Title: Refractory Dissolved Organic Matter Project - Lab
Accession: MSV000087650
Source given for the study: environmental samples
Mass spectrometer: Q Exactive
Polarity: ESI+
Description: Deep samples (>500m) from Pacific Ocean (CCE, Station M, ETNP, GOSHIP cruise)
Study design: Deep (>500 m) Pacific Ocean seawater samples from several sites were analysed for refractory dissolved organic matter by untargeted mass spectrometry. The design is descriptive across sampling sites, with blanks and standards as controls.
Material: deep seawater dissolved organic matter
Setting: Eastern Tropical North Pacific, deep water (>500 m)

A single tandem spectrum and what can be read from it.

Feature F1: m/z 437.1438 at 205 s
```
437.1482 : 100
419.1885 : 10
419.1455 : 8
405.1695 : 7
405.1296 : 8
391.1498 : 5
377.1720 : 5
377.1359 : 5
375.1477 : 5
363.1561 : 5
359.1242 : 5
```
Tentative composition C21H25O10+. This scan alone may not settle the call.
